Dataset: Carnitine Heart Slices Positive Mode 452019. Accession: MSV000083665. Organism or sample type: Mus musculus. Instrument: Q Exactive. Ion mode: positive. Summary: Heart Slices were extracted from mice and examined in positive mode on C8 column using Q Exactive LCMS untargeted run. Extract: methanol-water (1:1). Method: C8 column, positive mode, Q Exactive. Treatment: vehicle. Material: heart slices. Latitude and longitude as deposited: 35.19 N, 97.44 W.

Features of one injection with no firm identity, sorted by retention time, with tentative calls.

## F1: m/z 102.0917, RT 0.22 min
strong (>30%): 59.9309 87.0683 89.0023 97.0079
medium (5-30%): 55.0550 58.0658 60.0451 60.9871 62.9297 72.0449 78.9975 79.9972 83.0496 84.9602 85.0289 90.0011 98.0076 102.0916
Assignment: Best ion formula, uncertain: C5H12NO+. Much of the strong signal is not assigned to this ion.

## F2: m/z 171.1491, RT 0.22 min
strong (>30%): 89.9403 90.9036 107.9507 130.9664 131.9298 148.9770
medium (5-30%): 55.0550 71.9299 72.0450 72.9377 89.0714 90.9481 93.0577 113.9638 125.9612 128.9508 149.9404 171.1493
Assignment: Best ion formula, uncertain: C9H19N2O+. This scan alone may not settle the call. Much of the strong signal is not assigned to this ion.

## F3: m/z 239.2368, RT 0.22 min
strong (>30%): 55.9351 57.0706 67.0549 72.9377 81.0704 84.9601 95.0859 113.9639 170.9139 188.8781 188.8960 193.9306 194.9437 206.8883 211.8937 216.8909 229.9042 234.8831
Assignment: Best ion formula, uncertain: C16H31O+. Much of the strong signal is not assigned to this ion.

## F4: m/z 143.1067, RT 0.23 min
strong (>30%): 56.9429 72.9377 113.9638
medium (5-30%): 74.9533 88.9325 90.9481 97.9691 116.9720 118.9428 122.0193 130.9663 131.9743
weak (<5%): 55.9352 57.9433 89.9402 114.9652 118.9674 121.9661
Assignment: Likely inorganic or metal-containing ion.

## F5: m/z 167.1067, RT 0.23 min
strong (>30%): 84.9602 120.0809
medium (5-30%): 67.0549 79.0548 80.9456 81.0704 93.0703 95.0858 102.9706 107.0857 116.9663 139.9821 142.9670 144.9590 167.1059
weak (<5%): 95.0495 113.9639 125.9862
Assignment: Low-mass fragments fit 120.0809 C8H10N+, 107.0857 C8H11+, 95.0858 C7H11+, 93.0703 C7H9+, 81.0704 C6H9+, 79.0548 C6H7+, 67.0549 C5H7+.

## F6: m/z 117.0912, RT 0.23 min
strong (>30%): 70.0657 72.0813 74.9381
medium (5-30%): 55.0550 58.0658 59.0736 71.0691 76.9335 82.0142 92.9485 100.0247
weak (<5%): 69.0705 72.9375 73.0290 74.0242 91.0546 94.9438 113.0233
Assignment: Low-mass fragments fit 72.0813 C4H10N+, 70.0657 C4H8N+, 58.0658 C3H8N+, 55.0550 C4H7+.

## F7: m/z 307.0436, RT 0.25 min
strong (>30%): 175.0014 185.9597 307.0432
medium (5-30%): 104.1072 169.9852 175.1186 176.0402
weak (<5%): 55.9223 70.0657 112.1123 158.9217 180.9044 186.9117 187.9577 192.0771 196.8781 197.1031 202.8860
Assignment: [M+K]+ of C10H12N4O5, probably Inosine, O=c1nc[nH]c2c1ncn2C1OC(CO)C(O)C1O. Another ion of the same compound would help confirm this.
Fragment ions: 307.0432 = precursor; 169.9852 = C4H5KNO4+ loss of C6H7N3O

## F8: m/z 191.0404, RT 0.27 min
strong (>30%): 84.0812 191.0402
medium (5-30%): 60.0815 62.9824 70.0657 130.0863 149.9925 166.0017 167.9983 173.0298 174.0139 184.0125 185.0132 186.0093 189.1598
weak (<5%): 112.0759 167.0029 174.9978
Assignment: Losses from the precursor: NH3 to 174.0139, H2O to 173.0298.

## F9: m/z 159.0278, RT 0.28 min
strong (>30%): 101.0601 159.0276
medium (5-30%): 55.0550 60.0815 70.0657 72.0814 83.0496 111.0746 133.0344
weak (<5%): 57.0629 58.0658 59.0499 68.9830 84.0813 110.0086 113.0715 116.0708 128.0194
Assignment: Low-mass fragments fit 83.0496 C5H7O+, 59.0499 C3H7O+, 55.0550 C4H7+.

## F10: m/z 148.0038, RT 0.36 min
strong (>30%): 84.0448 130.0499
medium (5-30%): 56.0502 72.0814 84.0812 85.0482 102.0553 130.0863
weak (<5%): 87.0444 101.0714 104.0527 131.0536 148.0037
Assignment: The ion is C2H7NNaO3S+. Another ion of the same compound would help confirm this. Much of the strong signal is not assigned to this ion.

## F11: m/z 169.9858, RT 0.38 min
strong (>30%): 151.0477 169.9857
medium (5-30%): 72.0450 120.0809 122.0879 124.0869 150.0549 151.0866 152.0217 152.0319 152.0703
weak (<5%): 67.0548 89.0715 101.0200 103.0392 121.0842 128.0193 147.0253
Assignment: Not annotated.

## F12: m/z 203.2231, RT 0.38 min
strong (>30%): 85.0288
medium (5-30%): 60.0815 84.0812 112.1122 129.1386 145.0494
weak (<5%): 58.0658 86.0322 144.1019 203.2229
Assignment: The ion is C10H27N4+. Much of the strong signal is not assigned to this ion.

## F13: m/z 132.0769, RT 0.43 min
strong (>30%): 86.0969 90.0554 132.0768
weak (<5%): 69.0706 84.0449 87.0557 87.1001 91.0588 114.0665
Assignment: [M+H]+ of C4H9N3O2, probably Creatine, CN(CC(=O)O)C(=N)N. Class: Carboxylic acids and derivatives.
Fragment ions: 132.0768 = precursor; 90.0554 = C3H8NO2+ loss of CH2N2; 87.0557 = C3H7N2O+ loss of CH3NO
Possible structures for C4H9N3O2 [M+H]+ (probability): Creatine, CN(CC(=O)O)C(=N)N: 0.89; none of these: 0.11

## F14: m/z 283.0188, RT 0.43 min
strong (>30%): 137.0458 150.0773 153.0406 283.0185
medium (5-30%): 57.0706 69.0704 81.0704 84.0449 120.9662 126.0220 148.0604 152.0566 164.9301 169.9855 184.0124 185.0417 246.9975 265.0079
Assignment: C6H13NaO9P+; most likely C6H13O9P as [M+Na]+. No structure assigned.
Fragment ions: 283.0185 = precursor; 265.0079 = C6H11NaO8P+ loss of H2O; 185.0417 = C6H10NaO5+ loss of H3PO4; 153.0406 = C4H9O6+ loss of C2H4NaO3P; 137.0458 = C4H9O5+ loss of C2H4NaO4P; 69.0704 = C5H9+; 57.0706 = C4H9+
Possible structures for C6H13O9P [M+Na]+ (probability): Glucose 6-phosphate, O=P(O)(O)OCC1OC(O)C(O)C(O)C1O: 0.18; O=CC(O)C(O)C(OP(=O)(O)O)C(O)CO: 0.05; O=P(O)(O)OC1C(CO)OC(O)C(O)C1O: 0.04; none of these: 0.73

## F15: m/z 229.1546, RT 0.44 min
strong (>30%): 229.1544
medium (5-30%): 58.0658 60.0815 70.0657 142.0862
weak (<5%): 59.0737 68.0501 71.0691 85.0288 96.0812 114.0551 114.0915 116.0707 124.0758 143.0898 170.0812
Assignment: [M]+ of C11H21N2O3, probably Tmap, CC(C(=O)N1CCCC1C(=O)[O-])[N+](C)(C)C. Class: Carboxylic acids and derivatives.
Fragment ions: 229.1544 = precursor; 170.0812 = C8H12NO3+ loss of C3H9N; 142.0862 = C7H12NO2+ loss of C4H9NO; 124.0758 = C7H10NO+ loss of C4H11NO2; 114.0915 = C6H12NO+ loss of C5H9NO2; 114.0551 = C5H8NO2+ loss of C6H13NO; 70.0657 = C4H8N+ pyrrolinium (proline/pyrrolidine immonium); 60.0815 = C3H10N+ protonated trimethylamine; 58.0658 = C3H8N+ loss of C8H13NO3
Possible structures for C11H20N2O3 [M]+ (probability): Tmap, CC(C(=O)N1CCCC1C(=O)[O-])[N+](C)(C)C: 0.70; none of these: 0.30
